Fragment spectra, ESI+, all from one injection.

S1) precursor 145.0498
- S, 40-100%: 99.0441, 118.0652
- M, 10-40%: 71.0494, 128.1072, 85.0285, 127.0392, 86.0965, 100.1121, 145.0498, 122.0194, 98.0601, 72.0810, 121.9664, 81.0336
Mass differences fit H2O to 127.0392, CH2O2 to 99.0441, C2H4O2 to 85.0285, C2H2O3 to 71.0494. Small ions: 127.0392 C6H7O3+, 99.0441 C5H7O2+, 85.0285 C4H5O2+, 81.0336 C5H5O+, 71.0494 C4H7O+. tR 1.1 min.

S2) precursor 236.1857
- S, 40-100%: 87.0441 [C4H7O2+], 155.1068 [C9H15O2+]
- M, 10-40%: 151.1231, 213.9412, 113.9638, 218.1176, 73.0286 [C3H5O2+], 146.0965, 99.0441 [C5H7O2+], 201.1124, 213.9230, 193.9305, 95.0856 [C7H11+], 220.1334
Best ion formula, uncertain: C11H26NO4+. (p = 0.74). tR 1.3 min.

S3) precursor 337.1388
- S, 40-100%: 188.0710 [C11H10NO2+], 229.0970 [C13H13N2O2+], 129.1025 [C6H13N2O+], 146.0603 [C9H8NO+]
- M, 10-40%: 302.1028 [C16H16NO5+], 132.0812 [C9H10N+], 120.0811 [C8H10N+], 156.0811 [C11H10N+], 182.0814 [C9H12NO3+], 181.0837, 301.1183 [C16H17N2O4+], 72.0811 [C4H10N+], 319.1284 [C16H19N2O5+], 116.0707 [C5H10NO2+]
C16H21N2O6+; most likely C16H20N2O6 as [M+H]+. No structure assigned. A better scan would help confirm this. (p = 0.85). tR 1.1 min.

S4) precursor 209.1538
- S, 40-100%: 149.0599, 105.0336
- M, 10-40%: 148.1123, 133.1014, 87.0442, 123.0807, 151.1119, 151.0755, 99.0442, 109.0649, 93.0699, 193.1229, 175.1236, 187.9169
Small ions: 151.1119 C10H15O+, 151.0755 C9H11O2+, 148.1123 C10H14N+, 133.1014 C10H13+, 123.0807 C8H11O+, 109.0649 C7H9O+, 99.0442 C5H7O2+, 93.0699 C7H9+, 87.0442 C4H7O2+. tR 1.1 min.

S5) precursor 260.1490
- S, 40-100%: 245.0921, 95.0492 [C6H7O+], 143.1070 [C8H15O2+], 86.0601 [C4H8NO+], 144.0811 [C10H10N+], 159.0918
- M, 10-40%: 209.1176, 84.0809 [C5H10N+], 153.0913 [C9H13O2+], 86.0965 [C5H12N+], 151.0755 [C9H11O2+], 126.0222, 224.1645, 170.0600
Best ion formula, uncertain: C12H22NO5+. (p = 0.59). tR 1.3 min.

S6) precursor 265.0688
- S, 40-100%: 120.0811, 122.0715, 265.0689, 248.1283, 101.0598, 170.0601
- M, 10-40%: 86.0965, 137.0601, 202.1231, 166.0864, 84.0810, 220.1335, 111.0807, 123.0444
Small ions: 137.0601 C8H9O2+, 123.0444 C7H7O2+, 122.0715 C6H8N3+, 111.0807 C7H11O+, 101.0598 C5H9O2+, 86.0965 C5H12N+, 84.0810 C5H10N+. tR 1.3 min.

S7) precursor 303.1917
- S, 40-100%: 172.0605 [C7H10NO4+], 100.0757 [C5H10NO+], 116.0708 [C5H10NO2+], 70.0654 [C4H8N+], 115.0868 [C5H11N2O+], 145.0973 [C6H13N2O2+], 173.0923 [C7H13N2O3+], 146.0814 [C6H12NO3+], 86.0965 [C5H12N+]
- M, 10-40%: 303.1916 [C14H27N2O5+ precursor], 259.1653 [C12H23N2O4+], 132.1022 [C6H14NO2+], 74.0603 [C3H8NO+], 277.0266
Best ion formula, uncertain: C14H27N2O5+. (p = 0.81). tR 1.1 min.
Possible structures for C14H26N2O5 [M+H]+ (probability): 9-[[(1S)-4-amino-1-carboxybutyl]amino]-9-oxononanoic acid, NCCCC(NC(=O)CCCCCCCC(=O)O)C(=O)O: 0.19; something else: 0.81

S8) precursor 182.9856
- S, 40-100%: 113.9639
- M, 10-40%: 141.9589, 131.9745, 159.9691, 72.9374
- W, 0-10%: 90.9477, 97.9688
Reads as inorganic or metal-containing ion. (p = 0.80). tR 1.2 min.

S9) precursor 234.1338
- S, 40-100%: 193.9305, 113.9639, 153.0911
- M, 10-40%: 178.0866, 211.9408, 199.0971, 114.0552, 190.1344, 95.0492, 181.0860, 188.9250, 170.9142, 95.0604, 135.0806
The ion is C10H20NO5+. A better scan would help confirm this. Much of the strong signal is not assigned to this ion. tR 1.2 min.

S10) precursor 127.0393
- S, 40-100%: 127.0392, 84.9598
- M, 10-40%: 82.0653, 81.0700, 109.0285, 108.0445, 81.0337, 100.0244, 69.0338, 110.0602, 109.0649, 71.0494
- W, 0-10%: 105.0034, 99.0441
Best ion formula, uncertain: C6H7O3+. A better scan would help confirm this. tR 1.2 min.

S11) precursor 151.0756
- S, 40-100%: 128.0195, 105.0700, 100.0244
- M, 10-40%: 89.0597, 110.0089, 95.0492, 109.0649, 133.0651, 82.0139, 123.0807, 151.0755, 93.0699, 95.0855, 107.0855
C9H11O2+; most likely C9H10O2 as [M+H]+. No structure assigned. tR 1.3 min.

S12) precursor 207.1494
- S, 40-100%: 190.1230 [C12H16NO+], 155.1068
- M, 10-40%: 72.0811 [C4H10N+], 207.1495 [C12H19N2O+ precursor], 149.0964 [C10H13O+], 148.1125 [C10H14N+], 147.1171 [C11H15+], 107.0857 [C8H11+], 189.0743, 71.0495 [C4H7O+], 120.0810 [C8H10N+], 147.0639, 151.0755, 95.0491 [C6H7O+]
C12H19N2O+; most likely C12H18N2O as [M+H]+. No structure assigned. (p = 0.76). tR 1.2 min.

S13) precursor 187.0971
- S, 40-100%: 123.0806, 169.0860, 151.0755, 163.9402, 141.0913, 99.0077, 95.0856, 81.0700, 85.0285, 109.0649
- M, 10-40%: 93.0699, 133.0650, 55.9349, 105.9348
Mass differences fit H2O to 169.0860, 2 H2O to 151.0755, CH2O2 to 141.0913, CH2O2 + H2O to 123.0806. Small ions: 141.0913 C8H13O2+, 123.0806 C8H11O+, 109.0649 C7H9O+, 99.0077 C4H3O3+, 95.0856 C7H11+, 93.0699 C7H9+, 85.0285 C4H5O2+, 81.0700 C6H9+. tR 1.4 min.

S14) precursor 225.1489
- S, 40-100%: 184.0059, 99.0442 [C5H7O2+], 149.0963 [C10H13O+], 109.0650 [C7H9O+], 207.1385 [C13H19O2+], 123.0807 [C8H11O+], 95.0492 [C6H7O+], 113.9638, 93.0700 [C7H9+], 107.0857 [C8H11+], 111.0808 [C7H11O+], 151.0753 [C9H11O2+], 202.0167, 136.0761
Best ion formula, uncertain: C13H21O3+. (p = 0.81). tR 1.3 min.

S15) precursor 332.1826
- S, 40-100%: 187.1081 [C8H15N2O3+], 72.0810 [C4H10N+]
- M, 10-40%: 86.0965 [C5H12N+], 149.0599 [C9H9O2+], 173.0922 [C7H13N2O3+], 215.1026 [C9H15N2O4+], 142.0866 [C7H12NO2+], 127.0869 [C6H11N2O+], 102.0551 [C4H8NO2+]
- W, 0-10%: 201.0873 [C8H13N2O4+], 132.1022 [C6H14NO2+], 169.0973 [C8H13N2O2+], 155.0817 [C7H11N2O2+], 188.1116
[M+H]+ of C14H25N3O6; a weak lead is Asp-Val-Val, CC(C)C(NC(=O)C(NC(=O)C(N)CC(=O)O)C(C)C)C(=O)O or something close to it. (p = 0.60). tR 1.0 min.
Possible structures for C14H25N3O6 [M+H]+ (probability): Asp-Val-Val, CC(C)C(NC(=O)C(NC(=O)C(N)CC(=O)O)C(C)C)C(=O)O: 0.60; something else: 0.40

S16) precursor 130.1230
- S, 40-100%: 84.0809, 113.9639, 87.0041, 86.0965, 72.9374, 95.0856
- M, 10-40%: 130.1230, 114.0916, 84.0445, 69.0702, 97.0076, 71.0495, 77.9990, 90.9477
Best ion formula, uncertain: C7H16NO+. This spectrum alone may not be enough to confirm it. tR 1.2 min.

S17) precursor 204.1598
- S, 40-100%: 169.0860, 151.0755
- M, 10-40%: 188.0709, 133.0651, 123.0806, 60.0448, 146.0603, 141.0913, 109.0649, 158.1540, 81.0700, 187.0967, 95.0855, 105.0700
Best ion formula, uncertain: C10H22NO3+. A better scan would help confirm this. Much of the strong signal is not assigned to this ion. tR 1.3 min.

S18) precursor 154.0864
- S, 40-100%: 113.9638, 112.0758 [C6H10NO+], 97.0648 [C6H9O+], 94.0651 [C6H8N+], 95.0491 [C6H7O+], 109.0649 [C7H9O+], 154.0864 [C8H12NO2+ precursor]
- M, 10-40%: 81.0700 [C6H9+], 95.0855 [C7H11+], 72.9374, 137.0600 [C8H9O2+], 99.0441 [C5H7O2+], 67.0546 [C5H7+], 93.0699 [C7H9+]
The ion is C8H12NO2+. (p = 0.98). tR 1.1 min.

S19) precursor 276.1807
- S, 40-100%: 120.0811 [C8H10N+], 166.0864, 231.1131
- M, 10-40%: 84.0445 [C4H6NO+], 99.0442 [C5H7O2+], 223.0963, 84.0809 [C5H10N+], 195.1022 [C11H15O3+], 241.1071, 86.0966 [C5H12N+], 155.0705, 95.0492 [C6H7O+], 259.1078, 205.0866
Tentatively the lipid CAR 6:0;O (C13H25NO5, [M+H]+). A better scan would help confirm this. (p = 0.58). tR 1.2 min.

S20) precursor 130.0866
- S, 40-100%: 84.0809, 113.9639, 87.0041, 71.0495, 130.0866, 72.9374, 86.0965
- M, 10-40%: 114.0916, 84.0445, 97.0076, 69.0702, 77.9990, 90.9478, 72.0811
C6H12NO2+; most likely C6H11NO2 as [M+H]+. No structure assigned. tR 1.3 min.

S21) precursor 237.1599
- S, 40-100%: 237.1598 [C13H21N2O2+ precursor]
- M, 10-40%: 151.1230 [C9H15N2+], 87.0442 [C4H7O2+], 89.0598
- W, 0-10%: 155.1066 [C9H15O2+], 105.0338 [C7H5O+], 220.1341 [C13H18NO2+], 133.0863, 123.0445 [C7H7O2+], 163.0754 [C10H11O2+], 73.0287 [C3H5O2+], 95.0493 [C6H7O+], 215.9116, 113.9639
Best ion formula, uncertain: C13H21N2O2+. (p = 0.86). tR 1.3 min.

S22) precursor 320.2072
- S, 40-100%: 84.0809, 265.1908, 86.0965
- M, 10-40%: 164.1072 [C10H14NO+], 99.0440 [C5H7O2+], 188.0712, 85.0285 [C4H5O2+], 128.0710, 72.0811, 70.0654, 130.0866, 151.1117 [C10H15O+], 141.0911 [C8H13O2+], 127.0392 [C6H7O3+]
The ion is C15H30NO6+. A better scan would help confirm this. (p = 0.93). tR 1.3 min.

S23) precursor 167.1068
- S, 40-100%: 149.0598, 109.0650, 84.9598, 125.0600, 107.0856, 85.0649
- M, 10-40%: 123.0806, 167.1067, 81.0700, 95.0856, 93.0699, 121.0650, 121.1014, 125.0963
Mass differences fit C3H6 to 125.0600, CH2O2 to 121.1014, C2H6O to 121.0650, C2H4O2 to 107.0856. Small ions: 125.0963 C8H13O+, 125.0600 C7H9O2+, 123.0806 C8H11O+, 121.1014 C9H13+, 121.0650 C8H9O+, 109.0650 C7H9O+, 107.0856 C8H11+, 95.0856 C7H11+, 93.0699 C7H9+, 85.0649 C5H9O+, 81.0700 C6H9+. tR 1.1 min.

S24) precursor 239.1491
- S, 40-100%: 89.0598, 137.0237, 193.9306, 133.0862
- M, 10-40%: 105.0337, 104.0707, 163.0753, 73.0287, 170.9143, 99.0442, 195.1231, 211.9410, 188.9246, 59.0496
Small ions: 133.0862 C6H13O3+, 104.0707 C4H10NO2+, 89.0598 C4H9O2+, 59.0496 C3H7O+. tR 1.2 min.

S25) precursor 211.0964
- S, 40-100%: 149.0599 [C9H9O2+], 197.0562, 105.0336 [C7H5O+]
- M, 10-40%: 169.0609, 193.9306, 170.9141
- W, 0-10%: 187.9172, 87.0442 [C4H7O2+], 211.0947 [C11H15O4+ precursor], 188.9250, 89.0597 [C4H9O2+], 113.9639, 150.0632, 99.0441 [C5H7O2+]
C11H15O4+; most likely C11H14O4 as [M+H]+. No structure assigned. (p = 0.84). tR 1.2 min.
Possible structures for C11H14O4 [M+H]+ (probability): 2-(2-Hydroxyethoxy)ethyl benzoate, O=C(OCCOCCO)c1ccccc1: 0.21; something else: 0.79

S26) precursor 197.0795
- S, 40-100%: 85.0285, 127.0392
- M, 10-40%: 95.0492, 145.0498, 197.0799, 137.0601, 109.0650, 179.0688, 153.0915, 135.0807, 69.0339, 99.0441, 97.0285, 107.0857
Mass differences fit H2O to 179.0688. Small ions: 153.0915 C9H13O2+, 145.0498 C6H9O4+, 137.0601 C8H9O2+, 135.0807 C9H11O+, 127.0392 C6H7O3+, 109.0650 C7H9O+, 107.0857 C8H11+, 99.0441 C5H7O2+, 97.0285 C5H5O2+, 95.0492 C6H7O+, 85.0285 C4H5O2+, 69.0339 C4H5O+. tR 1.3 min.

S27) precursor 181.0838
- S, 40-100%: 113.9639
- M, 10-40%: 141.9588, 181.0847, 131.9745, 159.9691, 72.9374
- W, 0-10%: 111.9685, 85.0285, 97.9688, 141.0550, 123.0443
Reads as inorganic or metal-containing ion. (p = 0.80). tR 1.2 min.

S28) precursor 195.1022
- S, 40-100%: 89.0597, 195.1021 [C11H15O3+ precursor]
- M, 10-40%: 107.0856 [C8H11+], 149.0962 [C10H13O+], 177.0911 [C11H13O2+], 133.0863, 131.0858 [C10H11+], 135.0807 [C9H11O+], 172.9526, 150.0915, 73.0286 [C3H5O2+], 151.0756 [C9H11O2+], 109.0650 [C7H9O+], 93.0699 [C7H9+]
C11H15O3+; most likely C11H14O3 as [M+H]+. No structure assigned. (p = 0.81). tR 1.4 min.

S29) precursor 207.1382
- S, 40-100%: 155.1068 [C9H15O2+]
- M, 10-40%: 149.0962 [C10H13O+], 127.0756 [C7H11O2+], 81.0700 [C6H9+], 207.1384 [C13H19O2+ precursor], 111.0807 [C7H11O+], 145.0863, 162.0550, 190.1230, 93.0699 [C7H9+]
- W, 0-10%: 109.1014 [C8H13+], 109.0649 [C7H9O+], 151.0754 [C9H11O2+], 173.0813
C13H19O2+; most likely C13H18O2 as [M+H]+. No structure assigned. (p = 0.89). tR 1.4 min.

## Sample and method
Sample origin: Homo sapiens
Mass spectrometer: Q Exactive
Study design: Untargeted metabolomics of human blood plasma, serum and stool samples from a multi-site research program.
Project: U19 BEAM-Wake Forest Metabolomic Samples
